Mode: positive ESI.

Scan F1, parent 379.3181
85.1017, int 112 C6H13+ / 89.0603, int 313 / 90.9772, int 41 / 107.9672, int 19 / 133.0859, int 165 / 177.1124, int 18 / 239.1481, int 15 / 379.3184, int 999 C22H44NaO3+ (precursor)
Best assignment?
Tentative composition C22H44NaO3+. (p = 0.59). Observed at 30.8 min.

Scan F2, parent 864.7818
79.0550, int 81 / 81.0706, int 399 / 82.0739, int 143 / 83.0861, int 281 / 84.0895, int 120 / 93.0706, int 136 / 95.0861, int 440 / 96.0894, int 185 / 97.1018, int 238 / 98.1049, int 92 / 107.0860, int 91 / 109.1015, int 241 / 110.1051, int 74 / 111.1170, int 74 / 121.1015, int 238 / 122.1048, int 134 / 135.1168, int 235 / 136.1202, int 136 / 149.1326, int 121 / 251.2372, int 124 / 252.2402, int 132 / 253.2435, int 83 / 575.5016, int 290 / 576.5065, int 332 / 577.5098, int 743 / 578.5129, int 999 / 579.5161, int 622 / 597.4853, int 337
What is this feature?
Low-mass fragments fit 149.1326 C11H17+, 135.1168 C10H15+, 121.1015 C9H13+, 111.1170 C8H15+, 109.1015 C8H13+, 107.0860 C8H11+, 97.1018 C7H13+, 95.0861 C7H11+, 93.0706 C7H9+, 83.0861 C6H11+, 81.0706 C6H9+, 79.0550 C6H7+. Observed at 30.9 min.

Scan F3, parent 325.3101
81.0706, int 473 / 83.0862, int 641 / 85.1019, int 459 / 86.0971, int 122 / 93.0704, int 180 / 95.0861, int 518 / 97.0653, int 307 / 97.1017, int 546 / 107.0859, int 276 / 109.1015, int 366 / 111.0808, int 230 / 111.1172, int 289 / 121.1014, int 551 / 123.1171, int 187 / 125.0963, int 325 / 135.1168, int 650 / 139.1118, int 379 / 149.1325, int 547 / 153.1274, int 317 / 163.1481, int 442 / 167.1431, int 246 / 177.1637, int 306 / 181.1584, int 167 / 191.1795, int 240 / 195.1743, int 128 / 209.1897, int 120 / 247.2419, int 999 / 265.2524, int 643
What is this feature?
Low-mass fragments fit 139.1118 C9H15O+, 125.0963 C8H13O+, 123.1171 C9H15+, 121.1014 C9H13+, 111.1172 C8H15+, 111.0808 C7H11O+, 109.1015 C8H13+, 107.0859 C8H11+, 97.1017 C7H13+, 97.0653 C6H9O+, 95.0861 C7H11+, 93.0704 C7H9+, 86.0971 C5H12N+, 85.1019 C6H13+, 83.0862 C6H11+, 81.0706 C6H9+. Observed at 30.9 min.

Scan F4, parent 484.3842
83.0861, int 90 C6H11+ / 85.1018, int 487 C6H13+ / 89.0603, int 999 C4H9O2+ / 99.1172, int 51 C7H15+ / 117.0912, int 54 C6H13O2+ / 133.0859, int 665 C6H13O3+ / 141.1638, int 62 C10H21+ / 177.1120, int 206 C8H17O4+ / 327.2004, int 72
Best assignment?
[M+NH4]+ of C24H50O8; a weak lead is CCCCCCCCCCOCCOCCOCCOCCOCCOCCOCCO or something close to it. Class: Organooxygen compounds. (p = 0.54). Observed at 30.8 min.
Ranked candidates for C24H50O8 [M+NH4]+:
  CCCCCCCCCCOCCOCCOCCOCCOCCOCCOCCO 0.54
  none of these 0.46

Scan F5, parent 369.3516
81.0706, int 380 C6H9+ / 83.0863, int 171 C6H11+ / 93.0704, int 126 C7H9+ / 95.0861, int 445 C7H11+ / 97.1016, int 161 C7H13+ / 105.0703, int 140 C8H9+ / 107.0860, int 176 C8H11+ / 109.1015, int 450 C8H13+ / 119.0858, int 140 C9H11+ / 121.1015, int 209 C9H13+ / 123.1170, int 210 C9H15+ / 133.1011, int 167 C10H13+ / 135.1168, int 451 C10H15+ / 147.1168, int 751 C11H15+ / 149.1325, int 250 C11H17+ / 161.1324, int 705 C12H17+ / 163.1479, int 114 C12H19+ / 175.1482, int 281 C13H19+ / 189.1637, int 146 C14H21+ / 198.1853, int 178 / 201.1638, int 135 C15H21+ / 203.1797, int 115 C15H23+ / 215.1797, int 196 C16H23+ / 243.2102, int 145 / 257.2266, int 94 C19H29+ / 259.2414, int 122 / 287.2723, int 94 / 369.3513, int 999 C27H45+ (precursor)
Which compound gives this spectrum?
[M+H-H2O]+ of C27H46O; a weak lead is Cholesterol, CC(C)CCCC(C)C1CCC2C3CC=C4CC(O)CCC4(C)C3CCC12C or something close to it. Class: Steroids and steroid derivatives. (p = 0.60). Observed at 30.8 min.
Ranked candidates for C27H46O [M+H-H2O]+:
  Cholesterol, CC(C)CCCC(C)C1CCC2C3CC=C4CC(O)CCC4(C)C3CCC12C 0.30
  none of these 0.70

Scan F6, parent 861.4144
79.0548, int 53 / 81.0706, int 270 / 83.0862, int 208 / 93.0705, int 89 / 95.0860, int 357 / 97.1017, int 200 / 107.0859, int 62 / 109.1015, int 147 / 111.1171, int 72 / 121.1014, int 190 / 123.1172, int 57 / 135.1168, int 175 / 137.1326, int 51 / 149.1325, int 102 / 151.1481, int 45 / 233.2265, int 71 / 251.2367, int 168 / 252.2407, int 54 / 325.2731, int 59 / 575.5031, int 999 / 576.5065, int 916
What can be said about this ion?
Low-mass fragments fit 149.1325 C11H17+, 137.1326 C10H17+, 123.1172 C9H15+, 121.1014 C9H13+, 111.1171 C8H15+, 109.1015 C8H13+, 107.0859 C8H11+, 97.1017 C7H13+, 95.0860 C7H11+, 93.0705 C7H9+, 83.0862 C6H11+, 81.0706 C6H9+, 79.0548 C6H7+. Observed at 30.8 min.

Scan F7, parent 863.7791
79.0548, int 56 C6H7+ / 81.0706, int 334 C6H9+ / 82.0739, int 126 / 83.0862, int 255 C6H11+ / 84.0896, int 81 / 93.0704, int 92 C7H9+ / 95.0861, int 429 C7H11+ / 96.0896, int 165 / 97.1018, int 200 C7H13+ / 98.1049, int 61 / 107.0859, int 100 C8H11+ / 109.1016, int 177 C8H13+ / 110.1047, int 76 / 111.1172, int 122 C8H15+ / 112.1204, int 59 / 121.1014, int 207 C9H13+ / 122.1045, int 106 / 123.1170, int 69 C9H15+ / 135.1168, int 245 C10H15+ / 136.1203, int 109 / 149.1324, int 101 C11H17+ / 234.2293, int 72 / 251.2368, int 134 / 252.2406, int 114 / 575.5048, int 103 C37H67O4+ / 576.5066, int 543 / 577.5094, int 999 C36H67NO4+• / 578.5126, int 863
Best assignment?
Tentative composition C53H103N2O6+. This ion alone may not settle the call. (p = 0.85). Observed at 30.8 min.

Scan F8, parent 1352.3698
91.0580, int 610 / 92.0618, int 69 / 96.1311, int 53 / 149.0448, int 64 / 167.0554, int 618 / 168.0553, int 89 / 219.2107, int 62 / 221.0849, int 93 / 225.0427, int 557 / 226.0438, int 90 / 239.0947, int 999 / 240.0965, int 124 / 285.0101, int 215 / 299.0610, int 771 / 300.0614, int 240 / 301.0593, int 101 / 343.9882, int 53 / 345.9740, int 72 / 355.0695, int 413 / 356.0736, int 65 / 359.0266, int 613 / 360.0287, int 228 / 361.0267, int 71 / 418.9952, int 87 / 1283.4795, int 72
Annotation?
Reads as siloxane background ion. (p = 0.95). Observed at 30.9 min.

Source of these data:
Sample origin: Homo sapiens
Acquired on: Exactive (Thermo Scientific)
Extract: chloroform/methanol
Material: hepatoma cells
Strain: HepG2
Treatment: untreated control
Dataset: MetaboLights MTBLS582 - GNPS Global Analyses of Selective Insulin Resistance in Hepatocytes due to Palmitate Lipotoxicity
Tags: Homo sapiens
